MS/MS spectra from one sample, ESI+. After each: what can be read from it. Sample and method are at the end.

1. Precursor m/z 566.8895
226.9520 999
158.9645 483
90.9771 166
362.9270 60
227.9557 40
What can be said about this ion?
Likely inorganic or metal-containing ion. (p = 0.80). It comes off at 0.4 min.

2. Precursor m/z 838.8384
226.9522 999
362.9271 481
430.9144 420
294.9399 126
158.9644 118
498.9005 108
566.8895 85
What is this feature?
Reads as salt cluster ion (C12H8O20F6Na11+). (p = 0.89). It comes off at 0.4 min.

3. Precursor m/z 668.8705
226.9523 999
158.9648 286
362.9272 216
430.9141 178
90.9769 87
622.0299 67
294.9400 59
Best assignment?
Likely inorganic or metal-containing ion. (p = 0.80). It comes off at 0.4 min.

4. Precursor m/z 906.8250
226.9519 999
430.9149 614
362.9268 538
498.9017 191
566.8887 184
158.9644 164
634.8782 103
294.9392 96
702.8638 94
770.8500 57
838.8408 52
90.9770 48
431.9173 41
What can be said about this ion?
Reads as salt cluster ion (C13H13O26Na14+). (p = 0.90). It comes off at 0.4 min.

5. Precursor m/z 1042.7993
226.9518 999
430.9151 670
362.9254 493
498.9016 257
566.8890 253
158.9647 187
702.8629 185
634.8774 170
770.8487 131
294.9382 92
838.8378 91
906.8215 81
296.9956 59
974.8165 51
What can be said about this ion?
Reads as salt cluster ion (C15H13O28F3Na15+). (p = 0.70). It comes off at 0.5 min.

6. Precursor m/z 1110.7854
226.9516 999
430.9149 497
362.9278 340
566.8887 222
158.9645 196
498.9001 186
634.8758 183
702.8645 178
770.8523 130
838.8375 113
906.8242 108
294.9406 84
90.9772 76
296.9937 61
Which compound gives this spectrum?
Reads as salt cluster ion (C16H12O28F6Na15+). (p = 0.93). It comes off at 0.5 min.

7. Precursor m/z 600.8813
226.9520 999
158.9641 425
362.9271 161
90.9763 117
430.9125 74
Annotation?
Likely inorganic or metal-containing ion. (p = 0.80). It comes off at 0.5 min.

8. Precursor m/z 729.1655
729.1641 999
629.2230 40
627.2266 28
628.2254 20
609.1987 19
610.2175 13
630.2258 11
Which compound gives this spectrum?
Tentative composition C32H34NaO18+. Another ion of the same compound would help confirm this. It comes off at 3.3 min.

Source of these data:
Source given for the study: food metagenome
Acquired on: maXis
Run details: extract: ethanol-water (9:1); method: C18 reverse phase, positive ESI, maXis Impact HD
Title: GFOP - Food - Plate1-26;28
